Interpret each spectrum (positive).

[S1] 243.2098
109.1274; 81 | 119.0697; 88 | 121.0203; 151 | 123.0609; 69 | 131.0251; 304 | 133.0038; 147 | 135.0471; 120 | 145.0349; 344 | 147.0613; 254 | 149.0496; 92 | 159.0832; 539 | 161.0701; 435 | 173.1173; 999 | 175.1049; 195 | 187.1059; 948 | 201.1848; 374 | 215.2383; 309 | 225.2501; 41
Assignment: No confident match or formula. Retention 11.4 min.

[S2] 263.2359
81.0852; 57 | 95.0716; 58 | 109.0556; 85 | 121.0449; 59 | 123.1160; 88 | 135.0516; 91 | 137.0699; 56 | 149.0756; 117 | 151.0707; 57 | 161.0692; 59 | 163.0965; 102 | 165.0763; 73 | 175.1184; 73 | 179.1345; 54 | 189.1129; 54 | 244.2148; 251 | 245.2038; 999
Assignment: Ion formula C18H31O+; adduct and structure open. A better scan would help confirm this. Some main peaks are unassigned, so the spectrum may be mixed. Retention 11.5 min.

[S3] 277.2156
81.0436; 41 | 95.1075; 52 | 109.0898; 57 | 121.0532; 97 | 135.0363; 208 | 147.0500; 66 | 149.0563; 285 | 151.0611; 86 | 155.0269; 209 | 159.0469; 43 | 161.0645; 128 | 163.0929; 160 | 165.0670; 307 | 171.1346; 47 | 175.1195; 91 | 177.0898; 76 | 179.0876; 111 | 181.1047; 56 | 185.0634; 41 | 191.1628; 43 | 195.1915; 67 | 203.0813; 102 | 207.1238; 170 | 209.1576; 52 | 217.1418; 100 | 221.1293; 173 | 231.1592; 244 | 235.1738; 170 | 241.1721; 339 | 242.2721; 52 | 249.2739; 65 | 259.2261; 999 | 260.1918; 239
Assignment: Ion formula C18H29O2+; adduct and structure open. A better scan would help confirm this. Some main peaks are unassigned, so the spectrum may be mixed. Retention 12.1 min.

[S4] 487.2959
319.1092; 188 (C17H20O4P+) | 375.1719; 999 (C21H28O4P+) | 431.2341; 139 (C25H36O4P+ (loss of C4H8))
Assignment: [M+H]+ of C29H43O4P; best candidate, uncertain: CC(C)(C)c1cc2c(c(C(C)(C)C)c1)OP(=O)(O)Oc1c(cc(C(C)(C)C)cc1C(C)(C)C)C2. Class: Organic phosphoric acids and derivatives. Estimated probability 0.53. Retention 12.1 min.
Chance of each structure for C29H43O4P [M+H]+: CC(C)(C)c1cc2c(c(C(C)(C)C)c1)OP(=O)(O)Oc1c(cc(C(C)(C)C)cc1C(C)(C)C)C2, p=53%; CC(C)(C)c1ccc2c(C(C)(C)C)c1Cc1c(C(C)(C)C)ccc(c1C(C)(C)C)OP(=O)(O)O2, p=4%; COP1(=O)Oc2c(cc(C(C)(C)C)cc2C(C)(C)C)-c2cc(C(C)(C)C)cc(C(C)(C)C)c2O1, p=4%; CC(C)(C)c1cc2c(c(C(C)(C)C)c1)Cc1c(cc(C(C)(C)C)cc1C(C)(C)C)OP(=O)(O)O2, p=4%; not listed, p=35%

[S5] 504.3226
319.1096; 68 (C17H20O4P+) | 375.1721; 999 (C21H28O4P+) | 431.2342; 652 (C25H36O4P+ (loss of C4H11N)) | 487.2971; 187 (C29H44O4P+ (loss of NH3))
Assignment: Best ion formula, uncertain: C29H47NO4P+. Estimated probability 0.59. Retention 12.1 min.
Chance of each structure for C29H43O4P [M+NH4]+: CC(C)(C)c1cc2c(c(C(C)(C)C)c1)OP(=O)(O)Oc1c(cc(C(C)(C)C)cc1C(C)(C)C)C2, p=47%; not listed, p=53%

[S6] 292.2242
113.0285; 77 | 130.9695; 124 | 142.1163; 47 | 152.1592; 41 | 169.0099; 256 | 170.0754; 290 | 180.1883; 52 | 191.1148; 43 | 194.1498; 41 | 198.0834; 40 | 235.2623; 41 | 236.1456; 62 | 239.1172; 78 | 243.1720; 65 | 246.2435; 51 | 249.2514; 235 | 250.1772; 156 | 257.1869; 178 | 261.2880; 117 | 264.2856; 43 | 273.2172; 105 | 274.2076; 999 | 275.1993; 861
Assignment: Best ion formula, uncertain: C16H31NNaO2+. This ion alone may not settle the call. Some main peaks are unassigned, so the spectrum may be mixed. Retention 12.0 min.

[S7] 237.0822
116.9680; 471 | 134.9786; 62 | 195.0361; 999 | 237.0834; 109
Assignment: Probably not a sample metabolite as such: calcium adduct ion, CaC8H21O3S+. Estimated probability 0.93. Retention 11.4 min.

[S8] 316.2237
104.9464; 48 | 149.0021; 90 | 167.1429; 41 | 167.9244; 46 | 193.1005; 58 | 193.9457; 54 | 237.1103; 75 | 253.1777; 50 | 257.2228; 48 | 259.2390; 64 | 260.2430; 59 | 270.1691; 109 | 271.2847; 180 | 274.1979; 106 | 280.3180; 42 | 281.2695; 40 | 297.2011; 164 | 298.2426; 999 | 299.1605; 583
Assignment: Best ion formula, uncertain: C18H31NNaO2+. This ion alone may not settle the call. Some main peaks are unassigned, so the spectrum may be mixed. Retention 11.7 min.

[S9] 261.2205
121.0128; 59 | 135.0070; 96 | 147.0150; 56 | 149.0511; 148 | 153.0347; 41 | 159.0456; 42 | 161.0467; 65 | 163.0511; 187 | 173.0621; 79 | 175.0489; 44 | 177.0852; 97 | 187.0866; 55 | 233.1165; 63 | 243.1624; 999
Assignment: Ion formula C18H29O+; adduct and structure open. This ion alone may not settle the call. Some main peaks are unassigned, so the spectrum may be mixed. Retention 11.7 min.

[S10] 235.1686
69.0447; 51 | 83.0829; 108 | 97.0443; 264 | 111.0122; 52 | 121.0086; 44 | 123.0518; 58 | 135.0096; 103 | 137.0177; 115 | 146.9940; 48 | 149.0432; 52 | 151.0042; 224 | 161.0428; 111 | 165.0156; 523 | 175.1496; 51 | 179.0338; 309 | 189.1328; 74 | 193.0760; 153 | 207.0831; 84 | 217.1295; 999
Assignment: Ion formula C15H23O2+; adduct and structure open. A better scan would help confirm this. Some main peaks are unassigned, so the spectrum may be mixed. Retention 12.0 min.

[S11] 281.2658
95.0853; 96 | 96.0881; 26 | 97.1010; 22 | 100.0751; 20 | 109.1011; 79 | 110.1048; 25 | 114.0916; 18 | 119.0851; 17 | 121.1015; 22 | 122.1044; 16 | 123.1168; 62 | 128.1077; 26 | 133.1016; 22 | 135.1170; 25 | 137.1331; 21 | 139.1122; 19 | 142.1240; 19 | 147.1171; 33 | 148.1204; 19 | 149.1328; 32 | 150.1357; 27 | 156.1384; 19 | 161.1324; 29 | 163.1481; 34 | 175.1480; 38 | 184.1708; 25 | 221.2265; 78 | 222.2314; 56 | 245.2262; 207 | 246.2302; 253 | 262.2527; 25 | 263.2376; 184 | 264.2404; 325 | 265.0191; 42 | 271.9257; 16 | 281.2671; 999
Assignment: Ion formula C18H34NO+; adduct and structure open. What was isolated is the M+1 isotope of that ion. Estimated probability 0.98. Retention 11.9 min.

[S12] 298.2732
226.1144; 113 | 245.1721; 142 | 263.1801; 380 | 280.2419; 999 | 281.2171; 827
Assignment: Ion formula C18H36NO2+; adduct and structure open. A better scan would help confirm this. Some main peaks are unassigned, so the spectrum may be mixed. Retention 11.4 min.

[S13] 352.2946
270.1780; 41 | 292.0791; 46 | 294.2069; 243 | 296.2450; 89 | 304.2344; 61 | 317.2305; 59 | 324.3184; 40 | 334.1815; 378 | 335.2940; 999 (C20H37N3O+•)
Assignment: Best ion formula, uncertain: C20H38N3O2+. Estimated probability 0.59. Retention 11.9 min.

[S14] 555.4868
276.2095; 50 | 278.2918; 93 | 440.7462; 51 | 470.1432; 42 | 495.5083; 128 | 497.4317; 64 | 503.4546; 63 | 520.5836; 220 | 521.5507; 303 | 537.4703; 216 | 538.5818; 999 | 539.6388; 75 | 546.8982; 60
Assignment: Best ion formula, uncertain: C36H63N2O2+. This ion alone may not settle the call. Some main peaks are unassigned, so the spectrum may be mixed. Retention 11.9 min.

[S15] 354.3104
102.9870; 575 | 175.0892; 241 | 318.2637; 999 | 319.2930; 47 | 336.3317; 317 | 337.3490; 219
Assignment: Likely siloxane background ion. A better scan would help confirm this. Estimated probability 0.93. Retention 11.9 min.

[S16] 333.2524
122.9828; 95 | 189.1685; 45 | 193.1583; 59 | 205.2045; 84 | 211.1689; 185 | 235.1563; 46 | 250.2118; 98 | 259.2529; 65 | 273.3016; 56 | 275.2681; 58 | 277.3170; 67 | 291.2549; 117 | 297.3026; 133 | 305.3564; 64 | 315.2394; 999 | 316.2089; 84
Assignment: Likely formula C20H32N2O2 ([M+H]+, ion C20H33N2O2+). Retention 11.5 min.

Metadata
Organism or sample type: Homo sapiens
Mass spectrometer: LTQ Orbitrap Velos
Preparation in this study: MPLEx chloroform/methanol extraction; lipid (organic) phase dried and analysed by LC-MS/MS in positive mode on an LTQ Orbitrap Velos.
Time: 18 hours
Treatment: MERS-CoV expressing RFP infection
Material: Calu-3 2B4 cells
Method: lipidomics, positive mode
Dataset: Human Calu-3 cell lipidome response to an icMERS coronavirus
